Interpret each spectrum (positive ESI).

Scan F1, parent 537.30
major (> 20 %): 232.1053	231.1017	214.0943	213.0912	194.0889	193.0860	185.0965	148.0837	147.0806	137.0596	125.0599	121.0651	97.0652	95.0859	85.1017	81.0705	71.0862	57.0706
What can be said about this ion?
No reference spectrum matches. No confident formula. Small ions: 147.0806 C10H11O+, 125.0599 C7H9O2+, 121.0651 C8H9O+, 97.0652 C6H9O+, 95.0859 C7H11+, 85.1017 C6H13+, 81.0705 C6H9+. It comes off at 366 s.

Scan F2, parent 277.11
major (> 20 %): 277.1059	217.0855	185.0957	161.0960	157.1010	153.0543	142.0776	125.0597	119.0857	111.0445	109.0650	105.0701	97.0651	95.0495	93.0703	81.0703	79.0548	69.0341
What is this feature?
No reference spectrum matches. No confident formula. Small ions: 125.0597 C7H9O2+, 111.0445 C6H7O2+, 97.0651 C6H9O+, 95.0495 C6H7O+, 93.0703 C7H9+, 81.0703 C6H9+, 79.0548 C6H7+, 69.0341 C4H5O+. It comes off at 375 s.

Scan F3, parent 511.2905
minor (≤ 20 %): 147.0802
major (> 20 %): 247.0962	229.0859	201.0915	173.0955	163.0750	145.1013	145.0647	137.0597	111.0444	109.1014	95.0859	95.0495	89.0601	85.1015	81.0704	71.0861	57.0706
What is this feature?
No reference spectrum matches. No confident formula. Small ions: 145.1013 C11H13+, 145.0647 C10H9O+, 111.0444 C6H7O2+, 109.1014 C8H13+, 95.0859 C7H11+, 95.0495 C6H7O+, 85.1015 C6H13+, 71.0861 C5H11+. It comes off at 378 s.

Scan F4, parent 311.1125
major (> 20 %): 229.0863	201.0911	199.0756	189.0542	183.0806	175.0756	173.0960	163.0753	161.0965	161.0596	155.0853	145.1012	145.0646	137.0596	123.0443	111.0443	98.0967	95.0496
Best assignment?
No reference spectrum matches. No confident formula. Small ions: 173.0960 C12H13O+, 145.1012 C11H13+, 123.0443 C7H7O2+, 111.0443 C6H7O2+, 98.0967 C6H12N+, 95.0496 C6H7O+. It comes off at 378 s.

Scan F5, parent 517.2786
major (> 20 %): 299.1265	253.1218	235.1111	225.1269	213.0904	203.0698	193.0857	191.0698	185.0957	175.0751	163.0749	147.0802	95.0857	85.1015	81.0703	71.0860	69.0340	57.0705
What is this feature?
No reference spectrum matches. No confident formula. Small ions: 95.0857 C7H11+, 85.1015 C6H13+, 81.0703 C6H9+, 71.0860 C5H11+, 69.0340 C4H5O+, 57.0705 C4H9+. It comes off at 362 s.

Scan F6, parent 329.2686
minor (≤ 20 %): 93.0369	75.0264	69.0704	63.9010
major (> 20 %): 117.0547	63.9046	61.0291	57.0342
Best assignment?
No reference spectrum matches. No confident formula. Small ions: 117.0547 C5H9O3+, 69.0704 C5H9+. It comes off at 382 s.

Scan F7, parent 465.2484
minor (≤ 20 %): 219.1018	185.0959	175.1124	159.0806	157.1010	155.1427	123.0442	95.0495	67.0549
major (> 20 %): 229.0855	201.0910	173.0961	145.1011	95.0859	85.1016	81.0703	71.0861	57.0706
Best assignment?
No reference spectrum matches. No confident formula. Small ions: 173.0961 C12H13O+, 145.1011 C11H13+, 95.0859 C7H11+, 95.0495 C6H7O+, 85.1016 C6H13+, 81.0703 C6H9+, 71.0861 C5H11+, 67.0549 C5H7+. It comes off at 354 s.

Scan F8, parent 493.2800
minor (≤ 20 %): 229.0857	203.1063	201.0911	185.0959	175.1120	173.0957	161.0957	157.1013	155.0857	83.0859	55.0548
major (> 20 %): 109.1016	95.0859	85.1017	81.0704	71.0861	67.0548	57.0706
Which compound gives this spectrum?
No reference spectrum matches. No confident formula. Small ions: 109.1016 C8H13+, 95.0859 C7H11+, 85.1017 C6H13+, 83.0859 C6H11+, 81.0704 C6H9+, 71.0861 C5H11+, 67.0548 C5H7+, 55.0548 C4H7+. It comes off at 377 s.

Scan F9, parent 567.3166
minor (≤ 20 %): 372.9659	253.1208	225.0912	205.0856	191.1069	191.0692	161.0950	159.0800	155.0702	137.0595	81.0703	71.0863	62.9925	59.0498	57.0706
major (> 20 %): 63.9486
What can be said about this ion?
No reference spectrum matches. No confident formula. Small ions: 155.0702 C8H11O3+, 81.0703 C6H9+. It comes off at 369 s.

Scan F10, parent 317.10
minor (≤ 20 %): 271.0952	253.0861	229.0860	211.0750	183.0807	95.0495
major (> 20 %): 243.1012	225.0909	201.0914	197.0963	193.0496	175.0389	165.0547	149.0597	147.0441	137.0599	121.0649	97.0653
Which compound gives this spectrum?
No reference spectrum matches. No confident formula. Small ions: 137.0599 C8H9O2+, 121.0649 C8H9O+, 97.0653 C6H9O+, 95.0495 C6H7O+. It comes off at 380 s.

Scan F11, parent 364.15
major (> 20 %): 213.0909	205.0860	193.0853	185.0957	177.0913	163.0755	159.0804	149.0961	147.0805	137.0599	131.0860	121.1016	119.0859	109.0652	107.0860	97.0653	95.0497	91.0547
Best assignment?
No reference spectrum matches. No confident formula. Small ions: 149.0961 C10H13O+, 147.0805 C10H11O+, 137.0599 C8H9O2+, 109.0652 C7H9O+, 107.0860 C8H11+, 97.0653 C6H9O+, 95.0497 C6H7O+, 91.0547 C7H7+. Commonly read as 91.0547 (benzyl or tropylium), though other structures fit. It comes off at 366 s.

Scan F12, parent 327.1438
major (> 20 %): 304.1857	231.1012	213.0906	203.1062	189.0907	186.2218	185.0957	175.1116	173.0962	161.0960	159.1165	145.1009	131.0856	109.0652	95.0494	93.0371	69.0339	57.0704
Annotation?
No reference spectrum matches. No confident formula. Small ions: 173.0962 C12H13O+, 161.0960 C11H13O+, 131.0856 C10H11+, 109.0652 C7H9O+, 95.0494 C6H7O+, 69.0339 C4H5O+, 57.0704 C4H9+. It comes off at 374 s.

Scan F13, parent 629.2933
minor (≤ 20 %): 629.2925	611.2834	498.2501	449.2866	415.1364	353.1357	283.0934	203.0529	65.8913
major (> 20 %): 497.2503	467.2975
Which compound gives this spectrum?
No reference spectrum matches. No confident formula. It comes off at 386 s.

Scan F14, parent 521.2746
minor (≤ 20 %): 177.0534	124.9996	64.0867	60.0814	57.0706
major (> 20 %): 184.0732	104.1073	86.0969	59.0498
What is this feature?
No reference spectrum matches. No confident formula. Small ions: 104.1073 C5H14NO+, 86.0969 C5H12N+, 60.0814 C3H10N+. Commonly read as 104.1073 (choline), though other structures fit. It comes off at 371 s.

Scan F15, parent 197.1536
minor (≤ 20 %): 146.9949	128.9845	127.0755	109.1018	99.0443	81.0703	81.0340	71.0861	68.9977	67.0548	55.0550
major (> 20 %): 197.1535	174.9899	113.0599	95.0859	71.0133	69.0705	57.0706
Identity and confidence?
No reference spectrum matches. No confident formula. Small ions: 127.0755 C7H11O2+, 113.0599 C6H9O2+, 99.0443 C5H7O2+, 95.0859 C7H11+, 81.0703 C6H9+, 71.0133 C3H3O2+, 69.0705 C5H9+, 67.0548 C5H7+. It comes off at 376 s.

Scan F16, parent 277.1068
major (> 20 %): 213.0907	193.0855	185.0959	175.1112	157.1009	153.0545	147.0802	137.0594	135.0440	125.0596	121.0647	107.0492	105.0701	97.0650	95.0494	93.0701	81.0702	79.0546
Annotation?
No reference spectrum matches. No confident formula. Small ions: 125.0596 C7H9O2+, 121.0647 C8H9O+, 107.0492 C7H7O+, 97.0650 C6H9O+, 95.0494 C6H7O+, 93.0701 C7H9+, 81.0702 C6H9+, 79.0546 C6H7+. It comes off at 362 s.

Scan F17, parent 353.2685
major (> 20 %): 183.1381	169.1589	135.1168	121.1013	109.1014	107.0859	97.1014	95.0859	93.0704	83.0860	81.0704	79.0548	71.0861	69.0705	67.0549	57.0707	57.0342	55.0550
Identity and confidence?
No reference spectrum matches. No confident formula. Small ions: 121.1013 C9H13+, 109.1014 C8H13+, 95.0859 C7H11+, 93.0704 C7H9+, 83.0860 C6H11+, 81.0704 C6H9+, 71.0861 C5H11+, 69.0705 C5H9+. It comes off at 355 s.

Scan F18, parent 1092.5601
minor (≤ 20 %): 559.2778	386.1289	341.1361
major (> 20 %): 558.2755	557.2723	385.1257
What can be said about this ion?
The ion is C58H84NaO18+. The selected precursor is its M+1 isotope peak. It comes off at 362 s.

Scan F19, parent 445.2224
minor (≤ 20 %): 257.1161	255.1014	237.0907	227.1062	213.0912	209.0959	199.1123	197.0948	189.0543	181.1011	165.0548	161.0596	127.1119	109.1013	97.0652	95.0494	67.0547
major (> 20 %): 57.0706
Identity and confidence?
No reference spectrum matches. No confident formula. Small ions: 127.1119 C8H15O+, 109.1013 C8H13+, 97.0652 C6H9O+, 95.0494 C6H7O+, 67.0547 C5H7+. It comes off at 372 s.

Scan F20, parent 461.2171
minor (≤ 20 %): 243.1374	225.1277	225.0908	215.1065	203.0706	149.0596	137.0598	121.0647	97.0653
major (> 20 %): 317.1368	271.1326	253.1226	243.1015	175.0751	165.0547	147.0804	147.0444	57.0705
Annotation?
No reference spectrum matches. No confident formula. Small ions: 147.0804 C10H11O+, 121.0647 C8H9O+, 97.0653 C6H9O+. It comes off at 359 s.

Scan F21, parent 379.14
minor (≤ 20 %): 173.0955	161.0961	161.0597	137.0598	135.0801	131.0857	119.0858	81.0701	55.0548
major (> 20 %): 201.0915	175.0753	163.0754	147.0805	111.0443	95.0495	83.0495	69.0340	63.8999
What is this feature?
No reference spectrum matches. No confident formula. Small ions: 161.0961 C11H13O+, 147.0805 C10H11O+, 119.0858 C9H11+, 111.0443 C6H7O2+, 95.0495 C6H7O+, 83.0495 C5H7O+, 81.0701 C6H9+, 69.0340 C4H5O+. It comes off at 370 s.

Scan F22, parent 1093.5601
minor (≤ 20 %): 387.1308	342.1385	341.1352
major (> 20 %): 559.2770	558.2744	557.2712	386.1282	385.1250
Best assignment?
Ion formula probably C58H84NaO18+. The selected precursor is its M+2 isotope peak. It comes off at 362 s.

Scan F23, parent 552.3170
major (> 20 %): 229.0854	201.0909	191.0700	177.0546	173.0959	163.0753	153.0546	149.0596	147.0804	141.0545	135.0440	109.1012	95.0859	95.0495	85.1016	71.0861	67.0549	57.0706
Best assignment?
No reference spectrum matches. No confident formula. Small ions: 153.0546 C8H9O3+, 147.0804 C10H11O+, 141.0545 C7H9O3+, 109.1012 C8H13+, 95.0859 C7H11+, 95.0495 C6H7O+, 85.1016 C6H13+, 71.0861 C5H11+. It comes off at 377 s.

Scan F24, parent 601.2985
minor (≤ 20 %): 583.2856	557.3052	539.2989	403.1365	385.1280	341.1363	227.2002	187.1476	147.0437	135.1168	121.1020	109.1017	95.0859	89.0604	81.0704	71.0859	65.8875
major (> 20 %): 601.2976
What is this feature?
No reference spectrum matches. No confident formula. Small ions: 135.1168 C10H15+, 109.1017 C8H13+, 95.0859 C7H11+, 89.0604 C4H9O2+, 81.0704 C6H9+, 71.0859 C5H11+. It comes off at 354 s.

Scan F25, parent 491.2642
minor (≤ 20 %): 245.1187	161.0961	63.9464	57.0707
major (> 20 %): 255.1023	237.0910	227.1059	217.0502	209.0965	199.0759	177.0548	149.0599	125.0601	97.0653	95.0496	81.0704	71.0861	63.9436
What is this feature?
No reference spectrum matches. No confident formula. Small ions: 161.0961 C11H13O+, 125.0601 C7H9O2+, 97.0653 C6H9O+, 95.0496 C6H7O+, 81.0704 C6H9+, 71.0861 C5H11+. It comes off at 365 s.

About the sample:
Source: Euphorbiaceae
Acquired on: Q-Exactive Plus
Preparation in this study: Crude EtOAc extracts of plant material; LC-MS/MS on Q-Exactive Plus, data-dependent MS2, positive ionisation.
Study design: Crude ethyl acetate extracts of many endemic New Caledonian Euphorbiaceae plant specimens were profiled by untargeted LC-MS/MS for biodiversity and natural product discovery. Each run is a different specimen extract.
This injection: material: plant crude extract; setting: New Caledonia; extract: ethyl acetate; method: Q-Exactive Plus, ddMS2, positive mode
Title: New Caledonian Euphorbiaceae part2
